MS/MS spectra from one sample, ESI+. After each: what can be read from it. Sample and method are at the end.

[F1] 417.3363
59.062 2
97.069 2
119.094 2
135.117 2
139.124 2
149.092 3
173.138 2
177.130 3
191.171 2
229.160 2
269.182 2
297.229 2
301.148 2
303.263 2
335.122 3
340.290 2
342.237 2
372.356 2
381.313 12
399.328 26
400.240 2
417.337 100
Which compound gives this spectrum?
Likely formula C27H44O3 ([M+H]+, ion C27H45O3+). Elutes at 1.3 min.

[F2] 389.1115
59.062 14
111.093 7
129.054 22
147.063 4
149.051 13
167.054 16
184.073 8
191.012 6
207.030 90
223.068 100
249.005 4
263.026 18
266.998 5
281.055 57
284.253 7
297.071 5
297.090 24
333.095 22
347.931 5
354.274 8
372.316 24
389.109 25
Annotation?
Reads as siloxane background ion. This scan alone may not settle the call. Elutes at 1.4 min.

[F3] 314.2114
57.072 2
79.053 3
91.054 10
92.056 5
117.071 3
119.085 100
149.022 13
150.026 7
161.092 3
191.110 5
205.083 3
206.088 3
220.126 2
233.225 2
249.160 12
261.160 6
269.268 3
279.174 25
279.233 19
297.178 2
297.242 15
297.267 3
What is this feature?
Losses from the precursor: H2O + NH3 to 279.174. Low-mass fragments fit 119.085 C9H11+, 91.054 C7H7+. Formula candidates: C20H28NO2+ (31% of fragment height). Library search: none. Elutes at 1.3 min.

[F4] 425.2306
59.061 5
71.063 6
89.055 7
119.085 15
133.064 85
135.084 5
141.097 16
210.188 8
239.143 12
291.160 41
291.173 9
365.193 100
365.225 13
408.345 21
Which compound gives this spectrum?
Low-mass fragments fit 119.085 C9H11+, 59.061 C2H7N2+. No confident formula. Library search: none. Elutes at 1.4 min.

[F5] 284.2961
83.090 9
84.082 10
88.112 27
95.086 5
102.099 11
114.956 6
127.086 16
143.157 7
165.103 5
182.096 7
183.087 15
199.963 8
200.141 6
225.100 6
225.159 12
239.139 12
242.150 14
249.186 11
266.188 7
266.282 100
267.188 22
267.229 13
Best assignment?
Low-mass fragments fit 88.112 C5H14N+. No confident formula. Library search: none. Elutes at 1.5 min.

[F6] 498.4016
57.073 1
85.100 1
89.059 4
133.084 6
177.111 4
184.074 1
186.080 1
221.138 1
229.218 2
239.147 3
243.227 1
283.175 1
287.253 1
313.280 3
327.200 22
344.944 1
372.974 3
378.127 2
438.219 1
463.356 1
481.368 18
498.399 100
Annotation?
Best ion formula, uncertain: C25H56NO8+. This scan alone may not settle the call. Elutes at 1.3 min.

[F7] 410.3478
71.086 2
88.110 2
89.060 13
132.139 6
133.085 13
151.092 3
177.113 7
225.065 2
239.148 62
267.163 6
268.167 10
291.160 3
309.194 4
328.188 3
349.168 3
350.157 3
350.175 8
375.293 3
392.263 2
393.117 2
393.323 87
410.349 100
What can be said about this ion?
Composition C21H48NO6+; not identified further. This scan alone may not settle the call. Elutes at 1.5 min.

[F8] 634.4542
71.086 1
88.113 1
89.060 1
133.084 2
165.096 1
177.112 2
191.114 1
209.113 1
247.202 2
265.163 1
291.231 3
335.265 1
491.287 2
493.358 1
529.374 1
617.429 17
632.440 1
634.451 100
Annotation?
[M+NH4]+ of C33H60O10; best candidate, uncertain: Nonoxynol-9, CCCCCCCCCc1ccc(OCCOCCOCCOCCOCCOCCOCCOCCOCCO)cc1. Class: Phenol ethers. Elutes at 1.3 min.
Peak assignments: m/z 89.060 C4H9O2+; m/z 177.112 C8H17O4+; m/z 291.231 C19H31O2+; m/z 491.287 C24H43O10+; m/z 617.429 C33H61O10+ (NH3 lost); m/z 634.451 precursor
Chance of each structure for C33H60O10 [M+NH4]+: Nonoxynol-9, CCCCCCCCCc1ccc(OCCOCCOCCOCCOCCOCCOCCOCCOCCO)cc1: 55%; CCC(C)CCC(CC)c1ccc(OCCOCCOCCOCCOCCOCCOCCOCCOCCO)cc1: 7%; CCC(C)CC(C)(CC)c1ccc(OCCOCCOCCOCCOCCOCCOCCOCCOCCO)cc1: 6%; CCCCCCC(C)(C)c1ccc(OCCOCCOCCOCCOCCOCCOCCOCCOCCO)cc1: 4%; something else: 28%

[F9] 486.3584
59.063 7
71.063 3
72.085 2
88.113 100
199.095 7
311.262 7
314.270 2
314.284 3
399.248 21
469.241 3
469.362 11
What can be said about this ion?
Low-mass fragments fit 88.113 C5H14N+. Formula candidates: C30H48NO4+ (47% of fragment height). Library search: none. Elutes at 1.3 min.

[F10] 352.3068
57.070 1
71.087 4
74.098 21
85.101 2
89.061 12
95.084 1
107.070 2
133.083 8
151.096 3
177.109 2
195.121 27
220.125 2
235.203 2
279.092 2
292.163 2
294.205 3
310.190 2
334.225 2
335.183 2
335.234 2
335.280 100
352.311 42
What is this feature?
Best ion formula, uncertain: C18H42NO5+. This spectrum alone may not be enough to confirm it. Elutes at 1.3 min.
Peak assignments: m/z 195.121 C8H19O5+; m/z 335.280 C18H39O5+ (NH3 lost)
Chance of each structure for C18H38O5 [M+NH4]+: 2-[2-[2-(2-decoxyethoxy)ethoxy]ethoxy]ethanol, CCCCCCCCCCOCCOCCOCCOCCO: 14%; 2-[2-[2-(2-decan-2-yloxyethoxy)ethoxy]ethoxy]ethanol, CCCCCCCCC(C)OCCOCCOCCOCCO: 8%; something else: 78%

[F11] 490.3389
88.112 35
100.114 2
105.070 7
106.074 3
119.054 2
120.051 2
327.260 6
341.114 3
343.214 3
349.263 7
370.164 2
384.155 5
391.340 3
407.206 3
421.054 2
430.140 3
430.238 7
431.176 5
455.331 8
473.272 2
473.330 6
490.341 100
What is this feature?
Low-mass fragments fit 105.070 C8H9+, 88.112 C5H14N+. No confident formula. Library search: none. Elutes at 1.5 min.

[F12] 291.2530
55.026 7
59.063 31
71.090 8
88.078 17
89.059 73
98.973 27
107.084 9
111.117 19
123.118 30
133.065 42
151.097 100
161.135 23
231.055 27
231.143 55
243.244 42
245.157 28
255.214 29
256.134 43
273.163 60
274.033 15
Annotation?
Best ion formula, uncertain: C16H35O4+. This scan alone may not settle the call. Elutes at 1.4 min.

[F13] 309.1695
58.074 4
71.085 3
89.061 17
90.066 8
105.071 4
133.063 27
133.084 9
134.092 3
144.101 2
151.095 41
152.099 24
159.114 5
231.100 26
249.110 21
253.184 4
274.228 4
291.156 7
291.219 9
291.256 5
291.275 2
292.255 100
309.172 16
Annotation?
Best ion formula, uncertain: C17H25O5+. This spectrum alone may not be enough to confirm it. Some main peaks are unassigned, so the spectrum may be mixed. Elutes at 1.3 min.

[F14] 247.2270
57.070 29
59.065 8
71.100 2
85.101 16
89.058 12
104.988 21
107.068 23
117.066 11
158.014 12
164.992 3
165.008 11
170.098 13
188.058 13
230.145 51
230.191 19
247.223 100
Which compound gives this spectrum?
Low-mass fragments fit 85.101 C6H13+, 57.070 C4H9+. No confident formula. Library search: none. Elutes at 1.3 min.

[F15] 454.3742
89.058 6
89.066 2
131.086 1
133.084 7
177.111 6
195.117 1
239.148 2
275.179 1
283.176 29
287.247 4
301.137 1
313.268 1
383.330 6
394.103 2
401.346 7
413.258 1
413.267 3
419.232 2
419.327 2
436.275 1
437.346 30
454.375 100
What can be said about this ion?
Likely formula C23H48O7 ([M+NH4]+, ion C23H52NO7+). Class: Organooxygen compounds. This scan alone may not settle the call. Elutes at 1.3 min.
Peak assignments: m/z 177.111 C8H17O4+; m/z 239.148 C10H23O6+; m/z 283.176 C12H27O7+; m/z 437.346 C23H49O7+ (NH3 lost); m/z 454.375 precursor
Chance of each structure for C23H48O7 [M+NH4]+: CCCCCCCCCCCOCCOCCOCCOCCOCCOCCO: 36%; something else: 64%

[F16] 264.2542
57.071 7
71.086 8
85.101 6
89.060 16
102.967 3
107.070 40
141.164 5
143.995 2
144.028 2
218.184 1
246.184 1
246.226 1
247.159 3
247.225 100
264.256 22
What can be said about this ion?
Likely formula C14H30O3 ([M+NH4]+, ion C14H34NO3+). Elutes at 1.3 min.

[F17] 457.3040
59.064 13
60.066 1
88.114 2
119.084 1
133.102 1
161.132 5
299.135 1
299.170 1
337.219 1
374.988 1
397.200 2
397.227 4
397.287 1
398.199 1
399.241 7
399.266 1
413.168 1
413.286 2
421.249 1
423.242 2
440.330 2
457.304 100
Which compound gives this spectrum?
Low-mass fragments fit 161.132 C12H17+, 133.102 C10H13+. No confident formula. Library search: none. Elutes at 1.3 min.

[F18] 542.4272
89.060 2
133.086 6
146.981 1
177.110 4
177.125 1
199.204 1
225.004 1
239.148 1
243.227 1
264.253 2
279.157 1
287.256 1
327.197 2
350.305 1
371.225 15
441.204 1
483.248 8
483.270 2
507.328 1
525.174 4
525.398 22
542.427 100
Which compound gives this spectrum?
Composition C27H60NO9+; not identified further. This scan alone may not settle the call. Elutes at 1.4 min.

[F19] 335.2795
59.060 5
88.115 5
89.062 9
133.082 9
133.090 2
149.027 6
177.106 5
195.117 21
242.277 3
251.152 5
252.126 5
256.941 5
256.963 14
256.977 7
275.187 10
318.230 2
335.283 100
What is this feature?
Best ion formula, uncertain: C18H39O5+. This scan alone may not settle the call. Elutes at 1.3 min.

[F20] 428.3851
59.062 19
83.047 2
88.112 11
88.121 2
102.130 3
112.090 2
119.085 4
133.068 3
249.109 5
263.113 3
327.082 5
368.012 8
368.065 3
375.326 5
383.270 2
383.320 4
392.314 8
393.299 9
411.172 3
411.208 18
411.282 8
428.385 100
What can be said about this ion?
Low-mass fragments fit 119.085 C9H11+, 88.112 C5H14N+. No confident formula. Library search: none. Elutes at 1.4 min.

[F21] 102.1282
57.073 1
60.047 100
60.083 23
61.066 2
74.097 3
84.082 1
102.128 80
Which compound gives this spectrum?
Best ion formula, uncertain: C6H16N+. Elutes at 1.4 min.

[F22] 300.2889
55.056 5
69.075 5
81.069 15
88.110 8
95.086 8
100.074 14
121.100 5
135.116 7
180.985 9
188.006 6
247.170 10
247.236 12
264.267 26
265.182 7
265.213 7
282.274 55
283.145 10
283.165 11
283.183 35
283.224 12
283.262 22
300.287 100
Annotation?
Losses from the precursor: NH3 to 283.262, 2 H2O to 264.267. Low-mass fragments fit 95.086 C7H11+, 81.069 C6H9+. No confident formula. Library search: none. Elutes at 1.4 min.

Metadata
Run type: pooled QC
Method: positive mode QTOF lipidomics
Project: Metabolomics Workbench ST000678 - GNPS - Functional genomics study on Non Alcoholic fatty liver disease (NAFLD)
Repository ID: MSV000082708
